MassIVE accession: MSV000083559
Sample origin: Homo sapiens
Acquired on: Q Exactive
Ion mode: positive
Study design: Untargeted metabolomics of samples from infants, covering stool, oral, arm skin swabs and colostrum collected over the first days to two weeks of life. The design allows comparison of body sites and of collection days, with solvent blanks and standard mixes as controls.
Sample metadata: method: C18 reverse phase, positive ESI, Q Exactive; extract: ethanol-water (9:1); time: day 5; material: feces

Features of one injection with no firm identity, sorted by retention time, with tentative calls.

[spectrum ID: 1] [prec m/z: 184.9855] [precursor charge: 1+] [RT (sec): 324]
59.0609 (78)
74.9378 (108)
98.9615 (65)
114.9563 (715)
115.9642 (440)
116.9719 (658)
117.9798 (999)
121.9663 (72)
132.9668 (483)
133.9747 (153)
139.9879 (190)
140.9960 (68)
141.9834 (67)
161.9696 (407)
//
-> Likely inorganic or metal-containing ion.

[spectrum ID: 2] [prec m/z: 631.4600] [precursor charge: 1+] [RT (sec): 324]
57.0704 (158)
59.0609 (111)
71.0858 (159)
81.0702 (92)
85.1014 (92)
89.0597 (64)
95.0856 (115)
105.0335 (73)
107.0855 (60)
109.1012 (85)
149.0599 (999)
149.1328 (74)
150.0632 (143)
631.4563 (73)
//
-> Small ions: 149.1328 C11H17+, 109.1012 C8H13+, 107.0855 C8H11+, 95.0856 C7H11+, 89.0597 C4H9O2+, 85.1014 C6H13+, 81.0702 C6H9+, 71.0858 C5H11+, 59.0609 C2H7N2+, 57.0704 C4H9+.

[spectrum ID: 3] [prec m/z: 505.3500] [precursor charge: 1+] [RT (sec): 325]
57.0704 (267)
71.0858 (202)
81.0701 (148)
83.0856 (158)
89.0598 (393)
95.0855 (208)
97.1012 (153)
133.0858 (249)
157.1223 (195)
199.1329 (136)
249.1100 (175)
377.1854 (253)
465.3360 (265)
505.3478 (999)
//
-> Small ions: 97.1012 C7H13+, 95.0855 C7H11+, 89.0598 C4H9O2+, 83.0856 C6H11+, 81.0701 C6H9+, 71.0858 C5H11+, 57.0704 C4H9+.

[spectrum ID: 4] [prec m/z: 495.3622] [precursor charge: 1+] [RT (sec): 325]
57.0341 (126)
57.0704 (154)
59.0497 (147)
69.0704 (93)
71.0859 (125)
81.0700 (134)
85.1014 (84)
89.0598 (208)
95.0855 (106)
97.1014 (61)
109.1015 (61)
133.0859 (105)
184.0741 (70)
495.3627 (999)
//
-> Small ions: 109.1015 C8H13+, 97.1014 C7H13+, 95.0855 C7H11+, 89.0598 C4H9O2+, 85.1014 C6H13+, 81.0700 C6H9+, 71.0859 C5H11+, 69.0704 C5H9+, 59.0497 C3H7O+, 57.0704 C4H9+, 57.0341 C3H5O+.

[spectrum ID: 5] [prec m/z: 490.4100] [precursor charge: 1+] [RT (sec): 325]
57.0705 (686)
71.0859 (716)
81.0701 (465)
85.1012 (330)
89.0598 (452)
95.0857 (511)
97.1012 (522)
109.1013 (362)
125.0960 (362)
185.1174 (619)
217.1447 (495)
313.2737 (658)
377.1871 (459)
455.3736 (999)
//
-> Best ion formula, uncertain: C27H56NO6+.
Assigned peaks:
  57.0705 = C4H9+
  71.0859 = C5H11+
  81.0701 = C6H9+
  85.1012 = C6H13+
  95.0857 = C7H11+
  97.1012 = C7H13+
  109.1013 = C8H13+
  125.0960 = C8H13O+
  185.1174 = C10H17O3+
  217.1447 = C11H21O4+
  313.2737 = C19H37O3+
  455.3736 = C27H51O5+ (loss of H2O + NH3)

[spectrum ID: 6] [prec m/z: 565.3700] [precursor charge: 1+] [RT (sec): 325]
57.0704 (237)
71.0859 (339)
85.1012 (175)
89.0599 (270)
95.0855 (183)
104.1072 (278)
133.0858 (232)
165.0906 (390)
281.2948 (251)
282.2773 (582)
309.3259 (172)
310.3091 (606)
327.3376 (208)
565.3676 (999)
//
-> Best ion formula, uncertain: C31H53N2O5S+. This spectrum alone may not be enough to confirm it.
Assigned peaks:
  57.0704 = C4H9+
  71.0859 = C5H11+
  85.1012 = C6H13+
  95.0855 = C7H11+
  104.1072 = C5H14NO+
  165.0906 = C10H13O2+
  281.2948 = C18H37N2+
  309.3259 = C20H41N2+
  310.3091 = C20H40NO+
  327.3376 = C20H43N2O+
  565.3676 = C31H53N2O5S+ (precursor)

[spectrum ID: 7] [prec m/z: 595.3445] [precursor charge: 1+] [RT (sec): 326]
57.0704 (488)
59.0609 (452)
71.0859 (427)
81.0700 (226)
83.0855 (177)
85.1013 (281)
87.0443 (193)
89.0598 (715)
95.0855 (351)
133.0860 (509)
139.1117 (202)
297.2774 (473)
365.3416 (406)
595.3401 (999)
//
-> Small ions: 95.0855 C7H11+, 89.0598 C4H9O2+, 87.0443 C4H7O2+, 85.1013 C6H13+, 83.0855 C6H11+, 81.0700 C6H9+, 71.0859 C5H11+, 59.0609 C2H7N2+, 57.0704 C4H9+.

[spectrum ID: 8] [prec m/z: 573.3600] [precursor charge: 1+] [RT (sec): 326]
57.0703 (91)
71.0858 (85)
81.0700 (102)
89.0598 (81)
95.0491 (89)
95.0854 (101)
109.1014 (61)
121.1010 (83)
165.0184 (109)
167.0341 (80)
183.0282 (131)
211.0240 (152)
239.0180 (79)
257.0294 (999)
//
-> Small ions: 121.1010 C9H13+, 109.1014 C8H13+, 95.0854 C7H11+, 89.0598 C4H9O2+, 81.0700 C6H9+, 71.0858 C5H11+, 57.0703 C4H9+.

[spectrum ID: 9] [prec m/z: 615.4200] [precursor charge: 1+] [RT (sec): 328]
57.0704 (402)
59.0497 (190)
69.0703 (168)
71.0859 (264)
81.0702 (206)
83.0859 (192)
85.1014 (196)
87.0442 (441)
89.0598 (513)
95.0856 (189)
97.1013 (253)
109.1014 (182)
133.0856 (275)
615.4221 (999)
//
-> Best ion formula, uncertain: C35H60NaO7+. This scan alone may not settle the call.
Assigned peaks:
  57.0704 = C4H9+
  59.0497 = C3H7O+
  69.0703 = C5H9+
  71.0859 = C5H11+
  81.0702 = C6H9+
  83.0859 = C6H11+
  85.1014 = C6H13+
  87.0442 = C4H7O2+
  95.0856 = C7H11+
  97.1013 = C7H13+
  109.1014 = C8H13+
  615.4221 = C35H60NaO7+ (precursor)

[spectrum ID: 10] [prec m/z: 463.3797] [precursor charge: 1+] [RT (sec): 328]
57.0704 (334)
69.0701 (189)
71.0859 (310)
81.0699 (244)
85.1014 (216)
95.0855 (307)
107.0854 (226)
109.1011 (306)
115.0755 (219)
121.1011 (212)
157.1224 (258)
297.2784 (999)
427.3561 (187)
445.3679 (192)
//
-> C29H51O4+; most likely C29H50O4 as [M+H]+. No structure assigned. This scan alone may not settle the call.
Chance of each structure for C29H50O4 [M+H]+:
  CCC(CCC(C)C1CCC2C3COC(=O)C4CC(O)C(O)CC4(C)C3CCC12C)C(C)C, p=25%
  5alpha,6beta-dihydroxycholestan-3beta-yl acetate, CC(=O)OC1CCC2(C)C3CCC4(C)C(C(C)CCCC(C)C)CCC4C3CC(O)C2(O)C1, p=13%
  CC(=O)OC1CC2C3CCC(C(C)CCCC(C)C)C3(C)CCC2C2(C)CCC(O)CC12O, p=4%
  none of these, p=58%
Assigned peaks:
  57.0704 = C4H9+
  69.0701 = C5H9+
  71.0859 = C5H11+
  81.0699 = C6H9+
  85.1014 = C6H13+
  95.0855 = C7H11+
  107.0854 = C8H11+
  109.1011 = C8H13+
  115.0755 = C6H11O2+
  121.1011 = C9H13+
  157.1224 = C9H17O2+
  297.2784 = C19H37O2+
  427.3561 = C29H47O2+ (loss of 2 H2O)
  445.3679 = C29H49O3+ (loss of H2O)

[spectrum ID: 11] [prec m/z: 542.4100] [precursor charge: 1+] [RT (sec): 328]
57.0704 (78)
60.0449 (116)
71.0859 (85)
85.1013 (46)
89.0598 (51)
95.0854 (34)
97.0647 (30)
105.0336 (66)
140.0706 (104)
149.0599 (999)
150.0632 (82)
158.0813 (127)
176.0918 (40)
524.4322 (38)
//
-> [M+NH4]+ of C30H52O7; a weak lead is CCCCCCCCCCCCCOCCOCCOCCOCCOCCOC(=O)c1ccccc1 or something close to it. Class: Benzene and substituted derivatives.
Chance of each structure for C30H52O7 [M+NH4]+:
  CCCCCCCCCCCCCOCCOCCOCCOCCOCCOC(=O)c1ccccc1, p=53%
  none of these, p=47%
Assigned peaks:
  57.0704 = C4H9+
  71.0859 = C5H11+
  85.1013 = C6H13+
  105.0336 = C7H5O+
  149.0599 = C9H9O2+
  158.0813 = C7H12NO3+
  176.0918 = C7H14NO4+

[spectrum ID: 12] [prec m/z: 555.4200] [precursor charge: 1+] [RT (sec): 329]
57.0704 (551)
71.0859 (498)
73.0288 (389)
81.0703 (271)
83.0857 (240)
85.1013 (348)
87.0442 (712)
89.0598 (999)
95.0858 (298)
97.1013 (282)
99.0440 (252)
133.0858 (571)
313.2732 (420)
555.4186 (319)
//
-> Small ions: 97.1013 C7H13+, 95.0858 C7H11+, 89.0598 C4H9O2+, 87.0442 C4H7O2+, 85.1013 C6H13+, 83.0857 C6H11+, 81.0703 C6H9+, 73.0288 C3H5O2+, 71.0859 C5H11+, 57.0704 C4H9+.

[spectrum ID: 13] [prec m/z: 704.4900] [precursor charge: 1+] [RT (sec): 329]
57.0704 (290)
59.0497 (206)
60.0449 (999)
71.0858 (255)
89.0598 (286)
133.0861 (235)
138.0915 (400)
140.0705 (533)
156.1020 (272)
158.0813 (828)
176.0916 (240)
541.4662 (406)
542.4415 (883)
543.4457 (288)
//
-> Small ions: 89.0598 C4H9O2+, 71.0858 C5H11+, 60.0449 C2H6NO+, 59.0497 C3H7O+, 57.0704 C4H9+.

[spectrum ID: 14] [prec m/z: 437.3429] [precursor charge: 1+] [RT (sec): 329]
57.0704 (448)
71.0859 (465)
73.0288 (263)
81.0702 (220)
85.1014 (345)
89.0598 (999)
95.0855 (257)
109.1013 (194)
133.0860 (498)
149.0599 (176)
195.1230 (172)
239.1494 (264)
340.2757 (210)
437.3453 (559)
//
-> Small ions: 109.1013 C8H13+, 95.0855 C7H11+, 89.0598 C4H9O2+, 85.1014 C6H13+, 81.0702 C6H9+, 73.0288 C3H5O2+, 71.0859 C5H11+, 57.0704 C4H9+.

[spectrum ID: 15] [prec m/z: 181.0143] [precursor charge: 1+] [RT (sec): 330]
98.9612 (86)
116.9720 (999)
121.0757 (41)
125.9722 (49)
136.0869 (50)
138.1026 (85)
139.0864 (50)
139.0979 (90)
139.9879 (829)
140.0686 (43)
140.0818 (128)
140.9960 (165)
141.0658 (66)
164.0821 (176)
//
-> Likely nickel adduct ion: NiC6H9N3+.

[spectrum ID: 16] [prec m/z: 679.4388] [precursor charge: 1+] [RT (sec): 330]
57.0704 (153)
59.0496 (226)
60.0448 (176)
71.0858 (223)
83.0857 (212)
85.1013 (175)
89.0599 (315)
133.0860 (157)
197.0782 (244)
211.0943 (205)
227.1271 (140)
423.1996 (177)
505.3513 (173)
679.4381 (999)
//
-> Best ion formula, uncertain: C36H64NaO10+.
Assigned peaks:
  57.0704 = C4H9+
  59.0496 = C3H7O+
  71.0858 = C5H11+
  83.0857 = C6H11+
  85.1013 = C6H13+
  197.0782 = C8H14NaO4+
  211.0943 = C9H16NaO4+
  227.1271 = C12H19O4+
  423.1996 = C20H32NaO8+
  679.4381 = C36H64NaO10+ (precursor)

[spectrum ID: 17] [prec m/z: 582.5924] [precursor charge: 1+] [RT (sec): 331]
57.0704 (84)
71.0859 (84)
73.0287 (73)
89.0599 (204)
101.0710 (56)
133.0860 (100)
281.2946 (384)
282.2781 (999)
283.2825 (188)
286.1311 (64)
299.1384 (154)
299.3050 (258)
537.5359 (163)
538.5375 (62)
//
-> Best ion formula, uncertain: C36H76N3O2+.
Chance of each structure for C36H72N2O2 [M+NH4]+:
  N-[2-(hexadecanoylamino)ethyl]octadecanamide, CCCCCCCCCCCCCCCCCC(=O)NCCNC(=O)CCCCCCCCCCCCCCC, p=16%
  none of these, p=84%
Assigned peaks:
  57.0704 = C4H9+
  71.0859 = C5H11+
  73.0287 = C3H5O2+
  101.0710 = C4H9N2O+
  281.2946 = C18H37N2+
  282.2781 = C18H36NO+
  299.3050 = C18H39N2O+
  537.5359 = C34H69N2O2+ (loss of C2H7N)

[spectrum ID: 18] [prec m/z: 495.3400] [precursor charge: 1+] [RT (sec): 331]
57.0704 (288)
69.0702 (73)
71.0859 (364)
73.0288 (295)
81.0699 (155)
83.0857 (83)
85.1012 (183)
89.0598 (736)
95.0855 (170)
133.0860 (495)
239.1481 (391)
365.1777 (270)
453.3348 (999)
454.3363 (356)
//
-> C30H48NaO4+; most likely C30H48O4 as [M+Na]+. No structure assigned.
Chance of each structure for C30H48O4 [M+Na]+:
  CC(=O)Oc1cccc(CC=C(C)CCCC(C)CCCC(C)CCCC(C)C)c1OC(C)=O, p=8%
  CC(=O)Oc1ccc(CC=C(C)CCCC(C)CCCC(C)CCCC(C)C)cc1OC(C)=O, p=6%
  CC(=O)Oc1ccc(OC(C)=O)c(CC=C(C)CCCC(C)CCCC(C)CCCC(C)C)c1, p=5%
  none of these, p=81%
Assigned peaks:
  57.0704 = C4H9+
  69.0702 = C5H9+
  71.0859 = C5H11+
  73.0288 = C3H5O2+
  81.0699 = C6H9+
  83.0857 = C6H11+
  85.1012 = C6H13+
  95.0855 = C7H11+
  453.3348 = C28H46NaO3+ (loss of C2H2O)

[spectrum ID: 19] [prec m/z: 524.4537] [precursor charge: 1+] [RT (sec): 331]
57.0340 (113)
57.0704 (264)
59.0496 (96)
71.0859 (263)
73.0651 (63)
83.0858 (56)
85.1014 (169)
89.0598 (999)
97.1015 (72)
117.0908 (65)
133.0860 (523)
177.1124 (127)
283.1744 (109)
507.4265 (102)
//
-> [M+NH4]+ of C28H58O7; a weak lead is CCCCCCCCCCCCCCCCOCCOCCOCCOCCOCCOCCO or something close to it. Class: Organooxygen compounds.
Chance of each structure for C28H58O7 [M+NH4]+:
  CCCCCCCCCCCCCCCCOCCOCCOCCOCCOCCOCCO, p=64%
  none of these, p=36%
Assigned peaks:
  57.0340 = C3H5O+
  57.0704 = C4H9+
  59.0496 = C3H7O+
  71.0859 = C5H11+
  73.0651 = C4H9O+
  83.0858 = C6H11+
  85.1014 = C6H13+
  97.1015 = C7H13+
  117.0908 = C6H13O2+
  283.1744 = C12H27O7+
  507.4265 = C28H59O7+ (loss of NH3)

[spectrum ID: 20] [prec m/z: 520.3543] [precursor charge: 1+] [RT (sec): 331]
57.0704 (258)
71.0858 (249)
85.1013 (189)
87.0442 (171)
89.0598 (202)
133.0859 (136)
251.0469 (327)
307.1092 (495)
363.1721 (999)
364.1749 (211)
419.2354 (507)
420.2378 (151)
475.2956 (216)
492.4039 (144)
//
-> [M+NH4]+ of C30H47O4P; best candidate, uncertain: bis(2,4-ditert-butylphenyl) ethyl phosphate, CCOP(=O)(Oc1ccc(C(C)(C)C)cc1C(C)(C)C)Oc1ccc(C(C)(C)C)cc1C(C)(C)C.
Chance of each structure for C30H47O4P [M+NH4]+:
  bis(2,4-ditert-butylphenyl) ethyl phosphate, CCOP(=O)(Oc1ccc(C(C)(C)C)cc1C(C)(C)C)Oc1ccc(C(C)(C)C)cc1C(C)(C)C, p=60%
  none of these, p=40%
Assigned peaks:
  57.0704 = C4H9+
  71.0858 = C5H11+
  85.1013 = C6H13+
  251.0469 = C12H12O4P+
  307.1092 = C16H20O4P+
  363.1721 = C20H28O4P+
  419.2354 = C24H36O4P+
  475.2956 = C28H44O4P+ (loss of C2H7N)

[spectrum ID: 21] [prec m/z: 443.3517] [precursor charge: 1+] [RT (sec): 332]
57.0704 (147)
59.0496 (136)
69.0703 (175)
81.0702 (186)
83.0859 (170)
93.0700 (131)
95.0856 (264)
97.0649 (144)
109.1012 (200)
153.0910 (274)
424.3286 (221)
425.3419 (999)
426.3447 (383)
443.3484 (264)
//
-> C29H47O3+; most likely C29H46O3 as [M+H]+. No structure assigned.
Chance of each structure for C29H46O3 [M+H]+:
  7-Oxocholesteryl acetate, CC(=O)OC1CCC2(C)C(=CC(=O)C3C2CCC2(C)C(C(C)CCCC(C)C)CCC32)C1, p=24%
  CC(=O)C1(O)CCC2(C)C(=CC(=O)C3C2CCC2(C)C(C(C)CCCC(C)C)CCC32)C1, p=4%
  none of these, p=72%
Assigned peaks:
  57.0704 = C4H9+
  59.0496 = C3H7O+
  69.0703 = C5H9+
  81.0702 = C6H9+
  83.0859 = C6H11+
  93.0700 = C7H9+
  95.0856 = C7H11+
  97.0649 = C6H9O+
  109.1012 = C8H13+
  153.0910 = C9H13O2+
  425.3419 = C29H45O2+ (loss of H2O)
  443.3484 = C29H47O3+ (precursor)

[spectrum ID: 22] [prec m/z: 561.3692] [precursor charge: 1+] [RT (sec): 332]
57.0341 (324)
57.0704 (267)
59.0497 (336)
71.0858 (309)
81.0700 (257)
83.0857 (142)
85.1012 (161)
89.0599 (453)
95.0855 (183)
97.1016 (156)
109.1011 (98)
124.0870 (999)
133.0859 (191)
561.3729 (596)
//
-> Small ions: 109.1011 C8H13+, 97.1016 C7H13+, 95.0855 C7H11+, 89.0599 C4H9O2+, 85.1012 C6H13+, 83.0857 C6H11+, 81.0700 C6H9+, 71.0858 C5H11+, 59.0497 C3H7O+, 57.0704 C4H9+, 57.0341 C3H5O+.

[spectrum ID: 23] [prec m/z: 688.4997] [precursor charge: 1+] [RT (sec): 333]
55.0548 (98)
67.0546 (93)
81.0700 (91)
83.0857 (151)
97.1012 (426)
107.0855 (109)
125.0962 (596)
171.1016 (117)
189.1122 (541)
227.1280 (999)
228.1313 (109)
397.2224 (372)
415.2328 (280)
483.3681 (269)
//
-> Best ion formula, uncertain: C37H70NO10+.
Assigned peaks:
  55.0548 = C4H7+
  67.0546 = C5H7+
  81.0700 = C6H9+
  83.0857 = C6H11+
  97.1012 = C7H13+
  107.0855 = C8H11+
  125.0962 = C8H13O+
  171.1016 = C9H15O3+
  189.1122 = C9H17O4+
  227.1280 = C12H19O4+
  415.2328 = C21H35O8+
  483.3681 = C28H51O6+

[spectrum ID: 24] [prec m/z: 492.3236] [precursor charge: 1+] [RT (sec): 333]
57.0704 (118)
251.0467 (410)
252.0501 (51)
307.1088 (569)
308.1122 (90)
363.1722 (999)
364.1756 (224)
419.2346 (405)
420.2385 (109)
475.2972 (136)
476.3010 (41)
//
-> [M+NH4]+ of C28H43O4P; best candidate, uncertain: bis(2,4-ditert-butylphenyl) hydrogen phosphate, CC(C)(C)c1ccc(OP(=O)(O)Oc2ccc(C(C)(C)C)cc2C(C)(C)C)c(C(C)(C)C)c1. Class: Organic phosphoric acids and derivatives.
Chance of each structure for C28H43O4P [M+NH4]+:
  bis(2,4-ditert-butylphenyl) hydrogen phosphate, CC(C)(C)c1ccc(OP(=O)(O)Oc2ccc(C(C)(C)C)cc2C(C)(C)C)c(C(C)(C)C)c1, p=64%
  bis(2,6-ditert-butylphenyl) hydrogen phosphate, CC(C)(C)c1cccc(C(C)(C)C)c1OP(=O)(O)Oc1c(C(C)(C)C)cccc1C(C)(C)C, p=4%
  bis(3,5-ditert-butylphenyl) hydrogen phosphate, CC(C)(C)c1cc(OP(=O)(O)Oc2cc(C(C)(C)C)cc(C(C)(C)C)c2)cc(C(C)(C)C)c1, p=3%
  none of these, p=29%
Assigned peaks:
  57.0704 = C4H9+
  251.0467 = C12H12O4P+
  307.1088 = C16H20O4P+
  363.1722 = C20H28O4P+
  419.2346 = C24H36O4P+ (loss of C4H11N)
  475.2972 = C28H44O4P+ (loss of NH3)

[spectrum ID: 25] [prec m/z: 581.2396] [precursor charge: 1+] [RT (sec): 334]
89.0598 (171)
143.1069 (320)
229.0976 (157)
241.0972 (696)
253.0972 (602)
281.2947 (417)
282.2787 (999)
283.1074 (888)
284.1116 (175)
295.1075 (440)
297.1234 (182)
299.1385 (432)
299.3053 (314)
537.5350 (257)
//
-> Small ions: 89.0598 C4H9O2+.

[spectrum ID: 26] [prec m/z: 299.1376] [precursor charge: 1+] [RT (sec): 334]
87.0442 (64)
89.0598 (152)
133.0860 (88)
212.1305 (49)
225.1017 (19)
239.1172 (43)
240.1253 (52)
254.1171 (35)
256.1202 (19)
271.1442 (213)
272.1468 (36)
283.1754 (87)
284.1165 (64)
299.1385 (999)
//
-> C17H19N2O3+; most likely C17H18N2O3 as [M+H]+. No structure assigned.
Assigned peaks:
  87.0442 = C4H7O2+
  212.1305 = C14H16N2+•
  225.1017 = C14H13N2O+ (loss of C3H6O2)
  239.1172 = C15H15N2O+ (loss of C2H4O2)
  240.1253 = C15H16N2O+•
  254.1171 = C16H16NO2+ (loss of CH3NO)
  271.1442 = C16H19N2O2+ (loss of CO)
  284.1165 = C16H16N2O3+•
  299.1385 = C17H19N2O3+ (precursor)

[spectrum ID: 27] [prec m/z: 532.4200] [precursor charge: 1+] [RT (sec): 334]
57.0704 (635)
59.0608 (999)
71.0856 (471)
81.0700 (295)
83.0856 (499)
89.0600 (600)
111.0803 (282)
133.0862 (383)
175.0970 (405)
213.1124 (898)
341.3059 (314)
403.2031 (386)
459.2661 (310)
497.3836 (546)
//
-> Mass differences fit H2O + NH3 to 497.3836. Small ions: 89.0600 C4H9O2+, 83.0856 C6H11+, 81.0700 C6H9+, 71.0856 C5H11+, 59.0608 C2H7N2+, 57.0704 C4H9+.

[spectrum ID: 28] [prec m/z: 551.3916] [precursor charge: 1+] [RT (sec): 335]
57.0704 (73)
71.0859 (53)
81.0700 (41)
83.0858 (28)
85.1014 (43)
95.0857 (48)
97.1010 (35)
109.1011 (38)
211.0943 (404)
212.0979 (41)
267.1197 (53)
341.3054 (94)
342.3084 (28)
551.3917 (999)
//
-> Best ion formula, uncertain: C30H56NaO7+.
Assigned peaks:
  57.0704 = C4H9+
  71.0859 = C5H11+
  81.0700 = C6H9+
  83.0858 = C6H11+
  85.1014 = C6H13+
  95.0857 = C7H11+
  97.1010 = C7H13+
  109.1011 = C8H13+
  211.0943 = C9H16NaO4+
  267.1197 = C12H20NaO5+
  341.3054 = C21H41O3+
  551.3917 = C30H56NaO7+ (precursor)

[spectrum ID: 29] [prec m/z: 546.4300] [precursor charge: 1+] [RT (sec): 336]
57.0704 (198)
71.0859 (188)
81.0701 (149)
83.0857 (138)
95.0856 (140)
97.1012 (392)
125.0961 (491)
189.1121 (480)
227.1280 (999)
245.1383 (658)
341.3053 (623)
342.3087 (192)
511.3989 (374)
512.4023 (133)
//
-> Small ions: 97.1012 C7H13+, 95.0856 C7H11+, 83.0857 C6H11+, 81.0701 C6H9+, 71.0859 C5H11+, 57.0704 C4H9+.
